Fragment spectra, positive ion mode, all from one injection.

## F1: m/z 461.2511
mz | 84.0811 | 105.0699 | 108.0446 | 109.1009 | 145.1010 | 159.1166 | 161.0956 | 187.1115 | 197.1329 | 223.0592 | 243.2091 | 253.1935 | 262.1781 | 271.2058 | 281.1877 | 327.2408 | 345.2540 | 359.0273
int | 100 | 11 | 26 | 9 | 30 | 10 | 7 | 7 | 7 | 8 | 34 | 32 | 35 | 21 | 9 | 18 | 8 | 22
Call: Low-mass fragments fit 145.1010 C11H13+, 108.0446 C6H6NO+, 84.0811 C5H10N+. Often a marker: 84.0811 (lysine or pipecolate immonium); isomers are possible. RT = 8.0 min

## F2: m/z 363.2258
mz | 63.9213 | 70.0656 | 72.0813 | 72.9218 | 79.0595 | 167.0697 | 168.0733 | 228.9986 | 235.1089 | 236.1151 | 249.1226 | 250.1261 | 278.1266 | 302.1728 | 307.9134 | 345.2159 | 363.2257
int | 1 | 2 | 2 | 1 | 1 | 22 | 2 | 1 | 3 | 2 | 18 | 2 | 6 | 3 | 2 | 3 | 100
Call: Tentative composition C20H31N2O4+. Confidence 0.61. RT = 7.7 min

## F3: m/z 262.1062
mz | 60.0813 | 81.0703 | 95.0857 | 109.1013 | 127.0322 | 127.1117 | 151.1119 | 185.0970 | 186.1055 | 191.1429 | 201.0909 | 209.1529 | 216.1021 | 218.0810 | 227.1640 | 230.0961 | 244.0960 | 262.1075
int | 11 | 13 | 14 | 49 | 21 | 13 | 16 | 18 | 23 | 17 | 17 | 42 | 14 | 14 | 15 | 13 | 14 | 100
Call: Tentative composition C14H16NO4+. RT = 7.7 min

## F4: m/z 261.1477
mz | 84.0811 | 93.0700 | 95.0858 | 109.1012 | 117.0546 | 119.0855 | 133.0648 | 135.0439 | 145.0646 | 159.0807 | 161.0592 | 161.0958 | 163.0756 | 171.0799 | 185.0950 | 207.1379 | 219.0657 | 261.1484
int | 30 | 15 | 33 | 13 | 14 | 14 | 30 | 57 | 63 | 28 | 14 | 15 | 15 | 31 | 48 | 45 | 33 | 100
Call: Low-mass fragments fit 95.0858 C7H11+, 93.0700 C7H9+, 84.0811 C5H10N+. Often a marker: 84.0811 (lysine or pipecolate immonium); isomers are possible. RT = 7.9 min

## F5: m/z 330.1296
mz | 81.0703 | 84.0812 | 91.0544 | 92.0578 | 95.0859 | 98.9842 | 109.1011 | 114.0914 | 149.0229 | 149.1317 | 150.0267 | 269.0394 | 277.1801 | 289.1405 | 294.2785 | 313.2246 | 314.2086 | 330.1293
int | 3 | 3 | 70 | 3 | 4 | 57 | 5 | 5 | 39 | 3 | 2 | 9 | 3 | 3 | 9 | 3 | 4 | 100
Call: C16H21NNaO5+; most likely C16H21NO5 as [M+Na]+. No structure assigned. Another ion of the same compound would help confirm this. Confidence 0.81. RT = 8.0 min

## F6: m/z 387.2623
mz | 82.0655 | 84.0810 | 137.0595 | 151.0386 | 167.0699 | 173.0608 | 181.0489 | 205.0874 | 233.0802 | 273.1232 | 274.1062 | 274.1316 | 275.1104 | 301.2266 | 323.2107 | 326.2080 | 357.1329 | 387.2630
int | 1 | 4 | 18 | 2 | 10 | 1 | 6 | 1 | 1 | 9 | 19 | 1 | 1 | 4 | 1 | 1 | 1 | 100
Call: Low-mass fragments fit 84.0810 C5H10N+, 82.0655 C5H8N+. Often a marker: 84.0810 (lysine or pipecolate immonium); isomers are possible. RT = 8.0 min

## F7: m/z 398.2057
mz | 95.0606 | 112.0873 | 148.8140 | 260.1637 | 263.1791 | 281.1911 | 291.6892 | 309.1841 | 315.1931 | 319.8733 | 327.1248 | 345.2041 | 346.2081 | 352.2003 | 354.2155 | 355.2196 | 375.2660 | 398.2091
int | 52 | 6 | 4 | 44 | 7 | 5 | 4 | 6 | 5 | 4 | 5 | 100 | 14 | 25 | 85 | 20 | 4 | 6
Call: C22H28N3O4+; most likely C22H27N3O4 as [M+H]+. No structure assigned. Confidence 0.71. RT = 7.9 min

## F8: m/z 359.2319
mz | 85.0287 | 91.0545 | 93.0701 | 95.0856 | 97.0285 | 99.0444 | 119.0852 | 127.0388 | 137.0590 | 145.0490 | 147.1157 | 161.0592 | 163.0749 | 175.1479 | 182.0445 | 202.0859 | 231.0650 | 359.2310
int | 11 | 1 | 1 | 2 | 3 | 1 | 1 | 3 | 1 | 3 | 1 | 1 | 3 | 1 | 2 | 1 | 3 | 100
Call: Ranked ion formulas (unconfirmed): C21H31N2O3+ 0.88. If right, neutral C21H30N2O3, [M+H]+. Low-mass fragments fit 127.0388 C6H7O3+, 97.0285 C5H5O2+, 85.0287 C4H5O2+. RT = 8.2 min

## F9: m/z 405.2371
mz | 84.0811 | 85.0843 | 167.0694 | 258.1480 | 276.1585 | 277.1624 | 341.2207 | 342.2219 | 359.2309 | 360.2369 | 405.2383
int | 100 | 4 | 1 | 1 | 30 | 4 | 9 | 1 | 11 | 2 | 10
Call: Tentative composition C22H33N2O5+. Likely class: Carboxylic acids and derivatives. Confidence 0.78. RT = 7.8 min

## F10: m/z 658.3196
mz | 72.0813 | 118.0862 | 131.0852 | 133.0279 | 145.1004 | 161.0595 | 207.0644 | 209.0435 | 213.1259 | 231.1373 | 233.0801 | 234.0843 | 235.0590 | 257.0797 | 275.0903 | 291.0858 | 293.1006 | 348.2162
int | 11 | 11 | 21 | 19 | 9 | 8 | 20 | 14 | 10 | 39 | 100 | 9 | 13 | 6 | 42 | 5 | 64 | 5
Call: Ranked ion formulas (unconfirmed): C35H48NO11+ 0.50. Low-mass fragments fit 131.0852 C10H11+, 118.0862 C5H12NO2+, 72.0813 C4H10N+. RT = 7.6 min

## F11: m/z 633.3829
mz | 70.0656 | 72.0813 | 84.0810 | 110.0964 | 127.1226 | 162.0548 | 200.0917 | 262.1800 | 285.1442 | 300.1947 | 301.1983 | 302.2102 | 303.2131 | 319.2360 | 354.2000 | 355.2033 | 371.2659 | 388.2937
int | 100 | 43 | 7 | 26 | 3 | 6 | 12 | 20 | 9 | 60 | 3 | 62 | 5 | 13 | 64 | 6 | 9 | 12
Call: Ranked ion formulas (unconfirmed): C33H53N4O8+ 0.15. Low-mass fragments fit 110.0964 C7H12N+, 72.0813 C4H10N+, 70.0656 C4H8N+. Often a marker: 70.0656 (proline immonium); isomers are possible. RT = 8.1 min

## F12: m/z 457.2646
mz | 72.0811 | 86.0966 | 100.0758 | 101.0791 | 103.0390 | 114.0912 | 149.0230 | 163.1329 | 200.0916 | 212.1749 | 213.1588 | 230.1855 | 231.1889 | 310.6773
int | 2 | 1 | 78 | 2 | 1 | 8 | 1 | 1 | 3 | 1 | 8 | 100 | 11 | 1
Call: Ranked ion formulas (unconfirmed): C21H37N4O7+ 0.15; C22H41N4O2S2+ 0.09. Low-mass fragments fit 114.0912 C6H12NO+, 100.0758 C5H10NO+. RT = 7.8 min

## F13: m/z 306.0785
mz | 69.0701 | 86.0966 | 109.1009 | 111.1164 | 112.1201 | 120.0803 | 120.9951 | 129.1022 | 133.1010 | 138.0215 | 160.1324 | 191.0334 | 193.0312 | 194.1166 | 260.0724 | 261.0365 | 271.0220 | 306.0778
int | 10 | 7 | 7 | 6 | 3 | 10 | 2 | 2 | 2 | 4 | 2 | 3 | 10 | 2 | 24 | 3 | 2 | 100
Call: Low-mass fragments fit 120.0803 C8H10N+, 109.1009 C8H13+, 69.0701 C5H9+. Often a marker: 120.0803 (phenylalanine immonium); isomers are possible. RT = 7.7 min

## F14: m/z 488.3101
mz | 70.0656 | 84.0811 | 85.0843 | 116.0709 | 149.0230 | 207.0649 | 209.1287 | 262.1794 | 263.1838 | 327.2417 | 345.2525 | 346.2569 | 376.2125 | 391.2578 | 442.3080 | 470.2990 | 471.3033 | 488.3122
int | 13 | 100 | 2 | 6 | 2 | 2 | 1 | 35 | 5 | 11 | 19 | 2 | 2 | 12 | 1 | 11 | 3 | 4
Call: Tentative composition C27H42N3O5+. Confidence 0.82. RT = 8.0 min

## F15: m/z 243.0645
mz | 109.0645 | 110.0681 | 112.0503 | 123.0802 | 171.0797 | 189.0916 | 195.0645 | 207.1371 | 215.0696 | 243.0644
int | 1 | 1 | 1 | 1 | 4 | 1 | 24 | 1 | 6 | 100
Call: Tentative composition C14H11O4+. RT = 8.1 min

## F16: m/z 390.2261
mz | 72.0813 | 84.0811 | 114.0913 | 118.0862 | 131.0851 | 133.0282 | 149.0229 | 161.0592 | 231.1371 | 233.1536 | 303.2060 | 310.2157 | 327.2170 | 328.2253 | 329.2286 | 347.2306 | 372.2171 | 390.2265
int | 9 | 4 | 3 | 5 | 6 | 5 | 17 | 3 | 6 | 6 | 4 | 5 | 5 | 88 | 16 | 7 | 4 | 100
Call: Tentative composition C22H32NO5+. Another ion of the same compound would help confirm this. RT = 7.7 min

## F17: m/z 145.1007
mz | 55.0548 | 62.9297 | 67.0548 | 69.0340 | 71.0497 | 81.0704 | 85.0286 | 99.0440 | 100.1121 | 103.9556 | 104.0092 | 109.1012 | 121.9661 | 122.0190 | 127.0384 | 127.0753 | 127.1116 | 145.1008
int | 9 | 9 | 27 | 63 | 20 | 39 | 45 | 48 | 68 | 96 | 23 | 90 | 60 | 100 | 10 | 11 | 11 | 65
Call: Tentative composition C11H13+. Possibly formed in the source. Some main peaks are unassigned, so the spectrum may be mixed. RT = 7.6 min

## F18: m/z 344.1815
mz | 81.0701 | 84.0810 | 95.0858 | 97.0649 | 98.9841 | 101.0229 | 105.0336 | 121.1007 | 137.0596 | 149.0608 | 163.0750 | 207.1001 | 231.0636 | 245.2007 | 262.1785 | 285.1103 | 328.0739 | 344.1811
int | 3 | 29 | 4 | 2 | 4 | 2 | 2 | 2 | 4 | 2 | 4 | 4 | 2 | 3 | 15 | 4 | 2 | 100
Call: Tentative composition C18H27NNaO4+. Confidence 0.83. RT = 8.2 min

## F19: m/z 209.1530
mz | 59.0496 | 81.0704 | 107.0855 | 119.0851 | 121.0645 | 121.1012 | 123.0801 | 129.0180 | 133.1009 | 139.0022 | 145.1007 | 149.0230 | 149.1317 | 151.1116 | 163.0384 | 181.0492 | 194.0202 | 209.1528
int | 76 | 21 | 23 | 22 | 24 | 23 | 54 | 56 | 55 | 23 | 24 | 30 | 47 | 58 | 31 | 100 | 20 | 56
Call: Ion formula C13H21O2+; adduct and structure open. Confidence 0.99. RT = 7.6 min.
Ranked candidates for C13H20O2 [M+H]+: CC(=O)C=CC12OC1(C)CCCC2(C)C (0.47); CC(=O)CCC1=C(C)C2OC2CC1(C)C (0.05); hydroxy-beta-ionone, CC(=O)C=CC1=C(C)CC(O)CC1(C)C (0.04); other (0.44)

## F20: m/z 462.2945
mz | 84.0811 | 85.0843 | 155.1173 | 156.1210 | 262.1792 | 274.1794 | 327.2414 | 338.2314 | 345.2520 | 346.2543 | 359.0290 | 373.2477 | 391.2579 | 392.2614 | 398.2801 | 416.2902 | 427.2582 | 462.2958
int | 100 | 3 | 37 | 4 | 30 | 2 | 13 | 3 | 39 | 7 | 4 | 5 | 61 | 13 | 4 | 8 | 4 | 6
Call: C25H40N3O5+; most likely C25H39N3O5 as [M+H]+. No structure assigned. Confidence 0.78. RT = 8.0 min

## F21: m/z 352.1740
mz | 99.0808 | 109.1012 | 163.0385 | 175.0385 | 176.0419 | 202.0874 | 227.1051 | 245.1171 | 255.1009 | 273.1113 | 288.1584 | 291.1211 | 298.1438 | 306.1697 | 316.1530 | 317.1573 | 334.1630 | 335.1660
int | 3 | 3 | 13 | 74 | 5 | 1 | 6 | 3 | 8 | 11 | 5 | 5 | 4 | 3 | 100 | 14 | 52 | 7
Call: C18H26NO6+; most likely C18H25NO6 as [M+H]+. No structure assigned. Confidence 0.79. RT = 8.0 min

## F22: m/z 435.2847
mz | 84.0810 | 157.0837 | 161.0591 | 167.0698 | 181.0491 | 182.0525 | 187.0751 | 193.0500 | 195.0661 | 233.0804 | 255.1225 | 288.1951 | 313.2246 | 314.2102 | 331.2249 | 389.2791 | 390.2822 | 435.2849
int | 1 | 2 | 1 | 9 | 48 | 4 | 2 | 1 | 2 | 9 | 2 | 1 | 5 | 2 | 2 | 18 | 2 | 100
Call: Ranked ion formulas (unconfirmed): C24H39N2O5+ 0.72. If right, neutral C24H38N2O5, [M+H]+. RT = 7.9 min

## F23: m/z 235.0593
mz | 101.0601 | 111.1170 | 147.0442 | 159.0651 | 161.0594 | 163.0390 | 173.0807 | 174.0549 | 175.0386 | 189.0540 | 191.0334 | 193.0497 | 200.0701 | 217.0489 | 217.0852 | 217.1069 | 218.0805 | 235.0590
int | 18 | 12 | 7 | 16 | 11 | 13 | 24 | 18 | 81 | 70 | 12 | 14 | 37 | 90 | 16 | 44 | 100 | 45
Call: Ion formula C12H11O5+; adduct and structure open. Confidence 0.97. RT = 7.8 min

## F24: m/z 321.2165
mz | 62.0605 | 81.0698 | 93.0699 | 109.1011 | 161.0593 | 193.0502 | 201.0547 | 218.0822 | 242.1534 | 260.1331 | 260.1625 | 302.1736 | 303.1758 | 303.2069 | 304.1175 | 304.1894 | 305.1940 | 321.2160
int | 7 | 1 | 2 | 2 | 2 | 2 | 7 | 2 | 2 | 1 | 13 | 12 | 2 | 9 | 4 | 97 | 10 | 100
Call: Tentative composition C18H29N2O3+. Confidence 0.88. RT = 7.8 min

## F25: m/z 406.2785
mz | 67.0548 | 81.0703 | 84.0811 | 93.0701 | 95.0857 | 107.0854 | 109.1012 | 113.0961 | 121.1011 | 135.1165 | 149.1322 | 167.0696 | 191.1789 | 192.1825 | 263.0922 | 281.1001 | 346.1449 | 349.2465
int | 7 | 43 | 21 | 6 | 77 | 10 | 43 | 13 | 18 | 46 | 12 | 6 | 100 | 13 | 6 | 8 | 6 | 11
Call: Tentative composition C20H40NO7+. Confidence 0.64. RT = 8.0 min

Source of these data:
Organisms in the study include: Bacteria, Fungi
Instrument: Q Exactive Plus
Preparation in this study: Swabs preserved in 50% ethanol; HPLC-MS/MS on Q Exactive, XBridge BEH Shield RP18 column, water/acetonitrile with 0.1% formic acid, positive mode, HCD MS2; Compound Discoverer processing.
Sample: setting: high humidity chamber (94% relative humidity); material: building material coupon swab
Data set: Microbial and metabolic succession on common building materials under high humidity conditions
